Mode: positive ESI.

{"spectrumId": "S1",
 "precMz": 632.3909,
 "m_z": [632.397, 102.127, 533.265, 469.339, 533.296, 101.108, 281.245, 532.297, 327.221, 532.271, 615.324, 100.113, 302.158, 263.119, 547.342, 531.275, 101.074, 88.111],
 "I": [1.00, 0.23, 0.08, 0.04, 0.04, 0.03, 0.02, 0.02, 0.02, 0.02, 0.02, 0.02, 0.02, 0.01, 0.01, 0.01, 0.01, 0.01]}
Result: Low-mass fragments fit 102.127 C6H16N+, 100.113 C6H14N+. Observed at 2.7 min.

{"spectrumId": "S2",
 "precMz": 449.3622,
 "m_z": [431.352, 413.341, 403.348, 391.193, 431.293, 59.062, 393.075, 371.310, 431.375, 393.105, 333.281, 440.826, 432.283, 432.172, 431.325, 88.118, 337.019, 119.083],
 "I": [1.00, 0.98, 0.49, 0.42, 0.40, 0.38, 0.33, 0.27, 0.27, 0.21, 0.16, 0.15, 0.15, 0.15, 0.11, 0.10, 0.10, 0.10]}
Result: Tentative composition C28H49O4+. Observed at 1.1 min.

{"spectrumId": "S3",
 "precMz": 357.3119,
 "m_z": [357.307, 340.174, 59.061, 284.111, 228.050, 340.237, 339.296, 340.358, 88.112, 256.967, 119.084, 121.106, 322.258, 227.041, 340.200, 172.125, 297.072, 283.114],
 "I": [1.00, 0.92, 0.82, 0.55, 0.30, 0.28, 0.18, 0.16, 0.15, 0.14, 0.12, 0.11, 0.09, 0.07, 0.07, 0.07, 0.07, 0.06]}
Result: Low-mass fragments fit 88.112 C5H14N+, 59.061 C2H7N2+. Observed at 1.1 min.

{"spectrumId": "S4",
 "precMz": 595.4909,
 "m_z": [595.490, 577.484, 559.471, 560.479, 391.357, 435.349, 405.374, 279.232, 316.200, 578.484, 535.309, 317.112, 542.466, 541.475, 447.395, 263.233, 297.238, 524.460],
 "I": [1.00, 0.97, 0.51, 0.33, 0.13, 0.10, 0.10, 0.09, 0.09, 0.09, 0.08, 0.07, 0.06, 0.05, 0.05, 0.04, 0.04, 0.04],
 "assignment": ["precursor", "C36H65O5+", "C36H63O4+", "C36H64O4+•", "C26H47O2+", "", "C27H49O2+", "C18H31O2+", "", "", "", "", "", "", "C33H51+", "", "", ""]}
Result: Likely formula C36H66O6 ([M+H]+, ion C36H67O6+). Observed at 2.2 min.

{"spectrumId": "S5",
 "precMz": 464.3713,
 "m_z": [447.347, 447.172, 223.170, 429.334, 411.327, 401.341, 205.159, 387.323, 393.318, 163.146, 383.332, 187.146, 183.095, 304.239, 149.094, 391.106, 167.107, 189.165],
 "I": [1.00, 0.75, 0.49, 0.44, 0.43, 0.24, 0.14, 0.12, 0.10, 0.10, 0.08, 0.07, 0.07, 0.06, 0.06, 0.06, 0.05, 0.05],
 "assignment": ["C28H47O4+", "", "C14H23O2+", "C28H45O3+", "C28H43O2+", "C27H45O2+", "C14H21O+", "", "", "", "C27H43O+", "", "", "", "", "", "C10H15O2+", "C14H21+"]}
Result: Likely formula C28H46O4 ([M+NH4]+, ion C28H50NO4+). Observed at 1.5 min.

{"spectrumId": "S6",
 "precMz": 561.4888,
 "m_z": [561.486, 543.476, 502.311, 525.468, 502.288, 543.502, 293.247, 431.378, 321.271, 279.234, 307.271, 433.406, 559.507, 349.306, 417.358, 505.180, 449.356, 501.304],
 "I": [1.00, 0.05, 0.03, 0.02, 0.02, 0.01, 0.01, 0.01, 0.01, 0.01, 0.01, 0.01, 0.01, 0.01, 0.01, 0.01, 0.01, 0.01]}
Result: Tentative composition C36H65O4+. Observed at 2.9 min.

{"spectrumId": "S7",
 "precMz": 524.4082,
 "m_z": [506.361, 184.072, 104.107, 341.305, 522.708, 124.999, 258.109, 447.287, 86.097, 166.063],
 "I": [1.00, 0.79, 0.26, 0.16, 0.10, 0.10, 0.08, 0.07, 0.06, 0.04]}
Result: Low-mass fragments fit 104.107 C5H14NO+, 86.097 C5H12N+. Often a marker: 104.107 (choline); isomers are possible. Observed at 2.4 min.

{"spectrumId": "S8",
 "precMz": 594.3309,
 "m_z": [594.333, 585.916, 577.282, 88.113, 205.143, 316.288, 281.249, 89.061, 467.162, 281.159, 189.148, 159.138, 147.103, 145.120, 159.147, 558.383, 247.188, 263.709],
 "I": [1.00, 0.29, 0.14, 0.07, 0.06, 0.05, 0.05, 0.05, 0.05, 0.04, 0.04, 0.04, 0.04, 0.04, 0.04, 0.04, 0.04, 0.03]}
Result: Tentative composition C30H45N5NaO6+. This spectrum alone may not be enough to confirm it. Observed at 1.0 min.

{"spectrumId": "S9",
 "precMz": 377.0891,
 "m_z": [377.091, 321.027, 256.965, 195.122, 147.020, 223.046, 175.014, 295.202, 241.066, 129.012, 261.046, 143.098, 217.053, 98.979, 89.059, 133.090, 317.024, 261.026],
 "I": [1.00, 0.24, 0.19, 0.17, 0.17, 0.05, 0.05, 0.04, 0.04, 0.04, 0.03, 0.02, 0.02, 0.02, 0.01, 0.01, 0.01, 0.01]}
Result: Probably not a sample metabolite as such: iron adduct ion, FeC17H23NO5+. Observed at 2.1 min.

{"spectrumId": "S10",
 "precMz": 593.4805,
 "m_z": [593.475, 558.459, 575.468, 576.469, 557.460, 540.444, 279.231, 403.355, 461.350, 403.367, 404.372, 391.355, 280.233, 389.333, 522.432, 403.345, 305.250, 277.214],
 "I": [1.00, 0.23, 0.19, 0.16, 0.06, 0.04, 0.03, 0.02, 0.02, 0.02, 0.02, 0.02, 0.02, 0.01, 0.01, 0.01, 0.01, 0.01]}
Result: The ion is C36H65O6+. A better scan would help confirm this. Observed at 2.5 min.

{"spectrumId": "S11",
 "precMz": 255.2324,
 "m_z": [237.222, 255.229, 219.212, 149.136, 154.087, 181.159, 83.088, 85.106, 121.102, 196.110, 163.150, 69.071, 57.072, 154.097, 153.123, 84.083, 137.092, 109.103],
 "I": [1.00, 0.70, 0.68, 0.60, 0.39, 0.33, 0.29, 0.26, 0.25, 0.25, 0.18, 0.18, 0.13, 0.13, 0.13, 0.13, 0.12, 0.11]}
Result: Losses from the precursor: H2O to 237.222. Observed at 2.2 min.

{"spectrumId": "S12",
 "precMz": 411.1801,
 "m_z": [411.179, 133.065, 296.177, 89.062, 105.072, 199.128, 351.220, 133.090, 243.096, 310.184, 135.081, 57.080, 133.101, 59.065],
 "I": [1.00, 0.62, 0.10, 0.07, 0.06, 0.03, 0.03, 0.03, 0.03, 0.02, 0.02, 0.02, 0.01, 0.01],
 "assignment": ["precursor", "C9H9O+", "C20H24O2+•", "", "", "", "", "", "", "", "", "", "", ""]}
Result: Tentative composition C24H27O6+. Observed at 2.1 min.
Chance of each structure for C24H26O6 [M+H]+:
  Cc1cc(C)cc(C(=O)OC2COC3C(OC(=O)c4cc(C)cc(C)c4)COC23)c1 (in silico), p=0.14
  not listed, p=0.86

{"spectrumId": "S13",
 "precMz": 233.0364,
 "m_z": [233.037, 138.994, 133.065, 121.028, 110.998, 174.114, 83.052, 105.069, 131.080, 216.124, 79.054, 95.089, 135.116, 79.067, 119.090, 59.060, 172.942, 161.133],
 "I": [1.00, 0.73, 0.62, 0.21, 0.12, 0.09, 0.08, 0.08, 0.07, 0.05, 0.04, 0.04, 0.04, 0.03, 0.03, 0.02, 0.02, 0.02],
 "assignment": ["precursor", "C7H4ClO+", "C9H9O+", "C7H5O2+", "", "", "", "", "", "", "C6H7+", "", "", "", "", "", "", ""]}
Result: Likely formula C13H9ClO2 ([M+H]+, ion C13H10ClO2+). This spectrum alone may not be enough to confirm it. Observed at 1.2 min.

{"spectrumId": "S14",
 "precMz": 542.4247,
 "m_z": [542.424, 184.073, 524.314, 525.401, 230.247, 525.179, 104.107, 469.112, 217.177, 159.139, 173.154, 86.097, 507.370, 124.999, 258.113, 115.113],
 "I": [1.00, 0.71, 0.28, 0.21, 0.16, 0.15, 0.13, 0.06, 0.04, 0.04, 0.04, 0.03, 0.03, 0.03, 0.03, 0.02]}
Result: Low-mass fragments fit 173.154 C10H21O2+, 104.107 C5H14NO+. Often a marker: 104.107 (choline); isomers are possible. Observed at 1.0 min.

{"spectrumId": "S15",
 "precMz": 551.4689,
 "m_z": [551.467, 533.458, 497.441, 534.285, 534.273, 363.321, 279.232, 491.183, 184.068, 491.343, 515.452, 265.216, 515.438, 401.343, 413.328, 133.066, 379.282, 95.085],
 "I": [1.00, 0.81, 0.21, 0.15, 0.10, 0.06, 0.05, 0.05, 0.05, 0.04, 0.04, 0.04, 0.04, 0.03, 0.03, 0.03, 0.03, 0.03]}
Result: Tentative formulas, best first: C34H63O5+ 0.82. If right, neutral C34H62O5, [M+H]+. If C34H63O5+: main product ions: 533.458 C34H61O4+, 279.232 C18H31O2+, 265.216 C17H29O2+. Losses from the precursor: H2O to 533.458. Observed at 2.9 min.

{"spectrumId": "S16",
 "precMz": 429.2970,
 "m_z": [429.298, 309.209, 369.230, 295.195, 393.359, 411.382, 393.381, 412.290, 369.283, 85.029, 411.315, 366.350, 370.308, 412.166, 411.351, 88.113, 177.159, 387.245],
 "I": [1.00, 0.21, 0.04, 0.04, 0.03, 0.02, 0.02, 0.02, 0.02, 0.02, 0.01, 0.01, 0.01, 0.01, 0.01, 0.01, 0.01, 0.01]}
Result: Tentative composition C22H46KO5+. Another ion of the same compound would help confirm this. Observed at 2.6 min.

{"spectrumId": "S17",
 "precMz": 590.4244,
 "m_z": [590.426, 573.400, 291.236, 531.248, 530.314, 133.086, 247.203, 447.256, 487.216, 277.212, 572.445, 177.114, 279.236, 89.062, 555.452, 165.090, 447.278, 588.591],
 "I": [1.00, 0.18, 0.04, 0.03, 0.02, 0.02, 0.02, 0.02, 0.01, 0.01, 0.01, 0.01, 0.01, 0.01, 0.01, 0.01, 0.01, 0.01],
 "assignment": ["precursor", "C31H57O9+", "", "", "", "", "", "C22H39O9+", "", "", "", "", "", "", "", "C10H13O2+", "", ""]}
Result: Tentative composition C31H60NO9+. A better scan would help confirm this. Observed at 1.5 min.
Chance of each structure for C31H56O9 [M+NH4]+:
  CCCCCCCCCc1ccc(OCCOCCOCCOCCOCCOCCOCCOCCO)cc1, p=0.38
  not listed, p=0.62

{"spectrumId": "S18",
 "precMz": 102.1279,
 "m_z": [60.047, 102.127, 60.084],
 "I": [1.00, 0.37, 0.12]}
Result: Tentative composition C6H16N+. Much of the strong signal is not assigned to this ion. Observed at 2.0 min.

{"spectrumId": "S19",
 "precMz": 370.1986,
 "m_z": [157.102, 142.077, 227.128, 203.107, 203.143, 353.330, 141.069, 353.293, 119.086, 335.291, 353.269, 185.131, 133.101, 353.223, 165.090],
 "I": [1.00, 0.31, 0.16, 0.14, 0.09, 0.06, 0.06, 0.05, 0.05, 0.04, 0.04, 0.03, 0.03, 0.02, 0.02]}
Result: Low-mass fragments fit 141.069 C11H9+, 119.086 C9H11+. Observed at 1.6 min.

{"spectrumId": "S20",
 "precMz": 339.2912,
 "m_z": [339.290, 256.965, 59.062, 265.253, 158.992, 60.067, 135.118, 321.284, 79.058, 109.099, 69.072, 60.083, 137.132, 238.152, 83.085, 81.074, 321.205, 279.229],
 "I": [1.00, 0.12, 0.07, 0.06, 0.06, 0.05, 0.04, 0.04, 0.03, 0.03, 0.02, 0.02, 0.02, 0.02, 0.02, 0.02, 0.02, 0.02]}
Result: Low-mass fragments fit 137.132 C10H17+, 135.118 C10H15+, 83.085 C6H11+. Observed at 3.0 min.

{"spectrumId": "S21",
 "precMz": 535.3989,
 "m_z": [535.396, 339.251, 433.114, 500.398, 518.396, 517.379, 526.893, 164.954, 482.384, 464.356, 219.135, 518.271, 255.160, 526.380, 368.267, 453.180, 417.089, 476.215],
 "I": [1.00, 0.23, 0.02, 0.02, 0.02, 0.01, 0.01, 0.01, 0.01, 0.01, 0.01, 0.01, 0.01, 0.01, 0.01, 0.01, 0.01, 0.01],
 "assignment": ["precursor", "", "", "", "", "", "", "", "", "", "C12H20NaO2+", "", "", "", "", "", "", ""]}
Result: Tentative composition C30H56NaO6+. Another ion of the same compound would help confirm this. Observed at 1.3 min.

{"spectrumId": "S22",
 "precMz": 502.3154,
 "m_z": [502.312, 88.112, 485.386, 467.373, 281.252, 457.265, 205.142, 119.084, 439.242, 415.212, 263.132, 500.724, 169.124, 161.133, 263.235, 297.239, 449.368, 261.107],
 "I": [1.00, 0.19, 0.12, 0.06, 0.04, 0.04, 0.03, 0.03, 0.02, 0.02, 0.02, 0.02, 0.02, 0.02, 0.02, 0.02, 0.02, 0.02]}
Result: Low-mass fragments fit 161.133 C12H17+, 88.112 C5H14N+. Observed at 1.1 min.

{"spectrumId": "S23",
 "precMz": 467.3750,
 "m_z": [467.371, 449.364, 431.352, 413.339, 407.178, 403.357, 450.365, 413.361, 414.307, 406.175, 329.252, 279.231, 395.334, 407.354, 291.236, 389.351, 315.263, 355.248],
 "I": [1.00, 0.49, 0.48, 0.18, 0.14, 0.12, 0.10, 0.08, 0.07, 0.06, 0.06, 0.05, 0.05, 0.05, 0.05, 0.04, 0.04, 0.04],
 "assignment": ["precursor", "C28H49O4+", "C28H47O3+", "C28H45O2+", "", "C27H47O2+", "", "C25H49O4+", "", "", "", "C18H31O2+", "", "C26H47O3+", "", "", "", "C20H35O5+"]}
Result: Tentative composition C28H51O5+. Observed at 1.3 min.

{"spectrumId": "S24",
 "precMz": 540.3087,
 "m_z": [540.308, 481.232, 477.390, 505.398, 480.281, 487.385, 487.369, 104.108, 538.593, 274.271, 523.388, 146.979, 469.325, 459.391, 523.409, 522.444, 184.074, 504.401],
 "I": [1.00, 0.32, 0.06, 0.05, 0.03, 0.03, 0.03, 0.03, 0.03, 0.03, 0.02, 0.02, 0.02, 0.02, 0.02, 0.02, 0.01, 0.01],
 "assignment": ["precursor", "C23H39NaO7P+", "", "", "C24H44NNaO5P+", "", "", "", "", "", "", "", "", "", "", "", "", ""]}
Result: Tentative composition C26H48NNaO7P+. A better scan would help confirm this. Observed at 1.2 min.

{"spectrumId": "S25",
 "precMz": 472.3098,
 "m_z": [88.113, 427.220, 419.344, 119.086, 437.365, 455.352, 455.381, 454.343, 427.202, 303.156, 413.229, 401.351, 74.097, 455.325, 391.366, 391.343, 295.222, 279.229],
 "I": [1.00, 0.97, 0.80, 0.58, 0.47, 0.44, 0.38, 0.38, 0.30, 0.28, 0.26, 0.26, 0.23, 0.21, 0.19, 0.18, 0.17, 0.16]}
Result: Low-mass fragments fit 119.086 C9H11+, 88.113 C5H14N+, 74.097 C4H12N+. Observed at 1.0 min.

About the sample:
Source: Homo sapiens
Material: serum
Time: 1 month
Method: positive mode QTOF
Treatment: subcutaneous leptin
Clinical group: fatty liver disease (NAFLD)
Title: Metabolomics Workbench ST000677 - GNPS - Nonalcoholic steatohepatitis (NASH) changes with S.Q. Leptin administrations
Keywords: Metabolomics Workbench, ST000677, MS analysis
